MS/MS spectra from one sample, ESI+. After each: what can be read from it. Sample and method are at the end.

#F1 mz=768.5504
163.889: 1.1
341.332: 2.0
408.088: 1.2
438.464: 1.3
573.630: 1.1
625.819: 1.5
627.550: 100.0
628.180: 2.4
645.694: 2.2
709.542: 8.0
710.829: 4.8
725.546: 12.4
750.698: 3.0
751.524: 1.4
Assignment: Ion formula probably C43H79NO8P+. A better scan would help confirm this. Confidence 0.68. It comes off at 77.6 min.
Peak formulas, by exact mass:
725.546 = C42H78O7P+ loss of HNCO

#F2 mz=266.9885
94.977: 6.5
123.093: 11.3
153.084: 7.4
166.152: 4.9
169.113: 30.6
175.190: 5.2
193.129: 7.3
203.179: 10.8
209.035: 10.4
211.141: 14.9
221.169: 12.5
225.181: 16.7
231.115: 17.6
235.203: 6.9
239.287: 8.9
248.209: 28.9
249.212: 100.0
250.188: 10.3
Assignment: Likely inorganic or metal-containing ion. A better scan would help confirm this. Confidence 0.78. It comes off at 77.7 min.

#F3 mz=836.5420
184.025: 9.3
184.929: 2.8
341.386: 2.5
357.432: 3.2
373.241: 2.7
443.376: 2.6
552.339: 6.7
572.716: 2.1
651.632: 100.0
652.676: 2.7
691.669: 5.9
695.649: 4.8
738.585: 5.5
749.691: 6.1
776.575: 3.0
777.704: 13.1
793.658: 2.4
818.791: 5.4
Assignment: Ion formula probably C46H79NO10P+. A better scan would help confirm this. It comes off at 77.7 min.

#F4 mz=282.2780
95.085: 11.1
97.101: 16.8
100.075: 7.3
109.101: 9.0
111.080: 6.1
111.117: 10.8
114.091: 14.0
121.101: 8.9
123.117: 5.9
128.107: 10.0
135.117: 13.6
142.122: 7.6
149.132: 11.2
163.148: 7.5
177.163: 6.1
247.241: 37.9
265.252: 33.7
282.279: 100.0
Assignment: A weak lead: FA 18:1 amide, C18H35NO, [M+H]+. Confidence 0.53. It comes off at 77.7 min.
Peak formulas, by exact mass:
95.085 = C7H11+
97.101 = C7H13+
100.075 = C5H10NO+
109.101 = C8H13+
111.080 = C7H11O+
111.117 = C8H15+
114.091 = C6H12NO+
121.101 = C9H13+
123.117 = C9H15+
128.107 = C7H14NO+
135.117 = C10H15+
142.122 = C8H16NO+
149.132 = C11H17+
247.241 = C18H31+ loss of H2O + NH3
265.252 = C18H33O+ loss of NH3
282.279 = precursor

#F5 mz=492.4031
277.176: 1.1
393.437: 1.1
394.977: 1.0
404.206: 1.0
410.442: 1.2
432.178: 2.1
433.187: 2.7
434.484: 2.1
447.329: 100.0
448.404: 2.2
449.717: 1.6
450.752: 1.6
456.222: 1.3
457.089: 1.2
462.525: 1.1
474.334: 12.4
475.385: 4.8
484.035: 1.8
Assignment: Ion formula probably C30H54NO4+. A better scan would help confirm this. Much of the strong signal is not assigned to this ion. It comes off at 77.8 min.

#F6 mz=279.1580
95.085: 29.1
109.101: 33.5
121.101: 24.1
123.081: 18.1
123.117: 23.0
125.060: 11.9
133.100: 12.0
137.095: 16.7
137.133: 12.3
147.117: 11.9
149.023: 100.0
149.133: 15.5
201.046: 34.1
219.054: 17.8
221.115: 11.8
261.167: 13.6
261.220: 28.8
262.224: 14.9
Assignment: Likely formula C16H22O4 ([M+H]+, ion C16H23O4+). Class: Benzene and substituted derivatives. Confidence 0.95. It comes off at 77.8 min.
Possible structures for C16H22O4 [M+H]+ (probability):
Dibutyl phthalate, CCCCOC(=O)c1ccccc1C(=O)OCCCC (30%)
Diisobutyl phthalate, CC(C)COC(=O)c1ccccc1C(=O)OCC(C)C (7%)
none of these (63%)
Peak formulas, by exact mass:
95.085 = C7H11+
109.101 = C8H13+
121.101 = C9H13+
123.081 = C8H11O+
123.117 = C9H15+
125.060 = C7H9O2+
137.095 = C9H13O+
137.133 = C10H17+
147.117 = C11H15+
149.023 = C8H5O3+
149.133 = C11H17+

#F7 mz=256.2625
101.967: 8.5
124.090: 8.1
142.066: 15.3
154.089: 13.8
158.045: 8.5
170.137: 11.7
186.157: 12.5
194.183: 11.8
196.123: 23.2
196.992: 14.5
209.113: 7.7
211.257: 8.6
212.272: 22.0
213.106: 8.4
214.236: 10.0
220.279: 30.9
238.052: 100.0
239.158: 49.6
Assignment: Ion formula probably C16H34NO+. It comes off at 77.9 min.

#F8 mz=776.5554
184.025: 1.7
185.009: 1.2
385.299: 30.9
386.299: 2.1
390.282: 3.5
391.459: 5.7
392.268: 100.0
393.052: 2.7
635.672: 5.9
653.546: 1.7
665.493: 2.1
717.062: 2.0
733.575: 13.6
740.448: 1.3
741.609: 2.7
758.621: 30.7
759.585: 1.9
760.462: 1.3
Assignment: The ion is C45H79NO7P+. Class: Glycerophospholipids. A better scan would help confirm this. Confidence 0.95. It comes off at 77.9 min.

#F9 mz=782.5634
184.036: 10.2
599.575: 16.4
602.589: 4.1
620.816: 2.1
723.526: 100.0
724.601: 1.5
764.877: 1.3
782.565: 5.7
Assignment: Likely the lipid PC 34:1 (C42H82NO8P, [M+Na]+). A better scan would help confirm this. Confidence 0.90. It comes off at 77.9 min.
Peak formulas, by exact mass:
723.526 = C40H77NaO7P+ loss of C2H5NO
782.565 = precursor

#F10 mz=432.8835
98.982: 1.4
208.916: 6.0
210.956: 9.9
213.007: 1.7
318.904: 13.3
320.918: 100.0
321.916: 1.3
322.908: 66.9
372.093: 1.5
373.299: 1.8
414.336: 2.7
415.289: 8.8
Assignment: Likely inorganic or metal-containing ion. Confidence 0.80. It comes off at 78.0 min.

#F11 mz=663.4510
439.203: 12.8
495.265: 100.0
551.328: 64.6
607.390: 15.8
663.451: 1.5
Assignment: [M+H]+ of C42H63O4P, probably Tris(2,4-di-tert-butylphenyl)phosphate, CC(C)(C)c1ccc(OP(=O)(Oc2ccc(C(C)(C)C)cc2C(C)(C)C)Oc2ccc(C(C)(C)C)cc2C(C)(C)C)c(C(C)(C)C)c1. Class: Organic phosphoric acids and derivatives. Confidence 0.80. It comes off at 78.0 min.
Possible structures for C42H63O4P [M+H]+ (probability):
Tris(2,4-di-tert-butylphenyl)phosphate, CC(C)(C)c1ccc(OP(=O)(Oc2ccc(C(C)(C)C)cc2C(C)(C)C)Oc2ccc(C(C)(C)C)cc2C(C)(C)C)c(C(C)(C)C)c1 (80%)
tris(3,5-ditert-butylphenyl) phosphate, CC(C)(C)c1cc(OP(=O)(Oc2cc(C(C)(C)C)cc(C(C)(C)C)c2)Oc2cc(C(C)(C)C)cc(C(C)(C)C)c2)cc(C(C)(C)C)c1 (4%)
none of these (16%)
Peak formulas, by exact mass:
439.203 = C26H32O4P+
495.265 = C30H40O4P+
551.328 = C34H48O4P+
607.390 = C38H56O4P+ loss of C4H8
663.451 = precursor

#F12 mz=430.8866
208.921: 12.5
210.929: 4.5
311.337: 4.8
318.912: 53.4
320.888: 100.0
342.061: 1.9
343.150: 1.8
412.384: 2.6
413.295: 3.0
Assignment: Tentative formulas, best first: C8H9BrNaO12S+ (67% of fragment height). The first would be C8H9BrO12S as [M+Na]+. If C8H9BrNaO12S+: peaks explained: 318.912 C6H8BrO8S+, 208.921 C6H3BrNaO2+. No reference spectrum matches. It comes off at 78.1 min.

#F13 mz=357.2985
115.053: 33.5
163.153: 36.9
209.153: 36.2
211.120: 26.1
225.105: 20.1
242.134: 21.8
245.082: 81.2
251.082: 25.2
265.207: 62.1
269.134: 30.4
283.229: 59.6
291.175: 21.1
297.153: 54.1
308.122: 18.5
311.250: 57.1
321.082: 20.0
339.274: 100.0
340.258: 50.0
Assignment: The ion is C21H41O4+. A better scan would help confirm this. Much of the strong signal is not assigned to this ion. It comes off at 78.2 min.

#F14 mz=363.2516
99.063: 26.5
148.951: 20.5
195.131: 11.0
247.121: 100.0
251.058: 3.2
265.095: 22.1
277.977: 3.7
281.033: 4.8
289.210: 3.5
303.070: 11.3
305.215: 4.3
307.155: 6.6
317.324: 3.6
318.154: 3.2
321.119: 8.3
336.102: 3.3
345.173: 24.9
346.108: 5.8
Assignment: The ion is C22H35O4+. A better scan would help confirm this. Much of the strong signal is not assigned to this ion. It comes off at 78.2 min.

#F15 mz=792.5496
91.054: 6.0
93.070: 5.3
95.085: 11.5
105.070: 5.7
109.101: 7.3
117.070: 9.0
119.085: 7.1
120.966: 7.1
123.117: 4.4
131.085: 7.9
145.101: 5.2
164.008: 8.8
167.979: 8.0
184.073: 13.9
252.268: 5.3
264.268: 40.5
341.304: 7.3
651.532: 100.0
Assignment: The ion is C45H79NO8P+. It comes off at 78.3 min.

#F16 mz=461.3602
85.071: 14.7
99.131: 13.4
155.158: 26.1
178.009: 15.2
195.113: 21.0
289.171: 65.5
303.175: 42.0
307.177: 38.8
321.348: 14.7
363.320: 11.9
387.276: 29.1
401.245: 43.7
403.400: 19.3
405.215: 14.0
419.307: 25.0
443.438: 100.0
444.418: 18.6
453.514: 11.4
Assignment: Ion formula probably C29H49O4+. A better scan would help confirm this. Much of the strong signal is not assigned to this ion. It comes off at 78.3 min.

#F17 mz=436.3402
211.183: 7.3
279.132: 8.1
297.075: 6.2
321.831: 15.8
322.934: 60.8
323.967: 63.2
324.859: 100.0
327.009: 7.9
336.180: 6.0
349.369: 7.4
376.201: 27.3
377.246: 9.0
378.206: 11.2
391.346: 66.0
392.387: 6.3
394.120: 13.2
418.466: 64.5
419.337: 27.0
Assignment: Ion formula probably C26H46NO4+. Much of the strong signal is not assigned to this ion. It comes off at 78.4 min.

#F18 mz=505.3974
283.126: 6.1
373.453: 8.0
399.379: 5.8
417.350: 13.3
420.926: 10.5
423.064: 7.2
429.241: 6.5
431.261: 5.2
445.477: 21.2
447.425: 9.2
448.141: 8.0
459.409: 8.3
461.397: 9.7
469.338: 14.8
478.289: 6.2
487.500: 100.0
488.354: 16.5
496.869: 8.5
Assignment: Ion formula probably C30H53N2O4+. A better scan would help confirm this. Much of the strong signal is not assigned to this ion. It comes off at 78.5 min.

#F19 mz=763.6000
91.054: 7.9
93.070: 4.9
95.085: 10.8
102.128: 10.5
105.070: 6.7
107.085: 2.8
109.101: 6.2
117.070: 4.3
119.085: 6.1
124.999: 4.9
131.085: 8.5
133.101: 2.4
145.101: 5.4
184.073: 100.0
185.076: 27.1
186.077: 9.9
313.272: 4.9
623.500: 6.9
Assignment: Small ions: 145.101 C11H13+, 131.085 C10H11+, 119.085 C9H11+, 109.101 C8H13+, 105.070 C8H9+, 102.128 C6H16N+, 95.085 C7H11+, 91.054 C7H7+. No confident formula. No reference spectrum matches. It comes off at 78.5 min.

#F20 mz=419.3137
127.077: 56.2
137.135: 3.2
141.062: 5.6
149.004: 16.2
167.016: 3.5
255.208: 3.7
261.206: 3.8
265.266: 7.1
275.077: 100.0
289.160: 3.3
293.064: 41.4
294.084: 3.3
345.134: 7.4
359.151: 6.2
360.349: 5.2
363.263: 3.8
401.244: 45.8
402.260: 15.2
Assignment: Ion formula probably C26H43O4+. A better scan would help confirm this. Much of the strong signal is not assigned to this ion. It comes off at 78.5 min.

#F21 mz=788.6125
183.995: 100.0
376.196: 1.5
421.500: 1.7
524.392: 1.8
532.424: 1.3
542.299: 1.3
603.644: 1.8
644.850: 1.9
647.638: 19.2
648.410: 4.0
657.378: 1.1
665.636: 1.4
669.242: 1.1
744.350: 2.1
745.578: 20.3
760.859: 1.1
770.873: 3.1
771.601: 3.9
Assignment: Ion formula probably C44H87NO8P+. It comes off at 78.6 min.

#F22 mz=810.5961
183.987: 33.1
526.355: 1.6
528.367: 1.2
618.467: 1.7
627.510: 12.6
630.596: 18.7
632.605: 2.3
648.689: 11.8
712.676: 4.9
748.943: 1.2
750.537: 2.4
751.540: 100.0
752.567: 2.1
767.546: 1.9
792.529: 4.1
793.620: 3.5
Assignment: Ion formula probably C46H85NO8P+. A better scan would help confirm this. Much of the strong signal is not assigned to this ion. It comes off at 78.6 min.

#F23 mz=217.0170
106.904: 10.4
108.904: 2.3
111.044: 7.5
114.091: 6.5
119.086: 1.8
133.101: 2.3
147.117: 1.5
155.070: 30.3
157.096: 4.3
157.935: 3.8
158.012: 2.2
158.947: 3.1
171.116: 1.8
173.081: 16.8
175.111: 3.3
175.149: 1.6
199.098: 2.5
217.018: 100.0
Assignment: Small ions: 111.044 C6H7O2+. No confident formula. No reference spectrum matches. It comes off at 78.7 min.

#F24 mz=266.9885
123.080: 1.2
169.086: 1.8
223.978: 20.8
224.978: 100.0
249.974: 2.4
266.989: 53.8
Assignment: Likely inorganic or metal-containing ion. Confidence 0.80. It comes off at 78.8 min.

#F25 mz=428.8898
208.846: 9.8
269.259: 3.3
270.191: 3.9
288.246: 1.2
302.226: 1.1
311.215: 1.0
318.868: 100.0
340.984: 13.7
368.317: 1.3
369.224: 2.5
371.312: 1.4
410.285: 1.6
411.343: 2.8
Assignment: The ion is C9H16Cl6O4P+. A better scan would help confirm this. Much of the strong signal is not assigned to this ion. It comes off at 78.8 min.

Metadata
Sample origin: Mus musculus
Mass spectrometer: LTQ Orbitrap Velos
Run details: treatment: wild-type West Nile virus; method: LC-MS/MS lipidomics, positive mode, C18 150 mm; extract: MPLEx chloroform/methanol, lipid phase; material: brain cortex; time: 2 days; strain: C57BL/6J
Title: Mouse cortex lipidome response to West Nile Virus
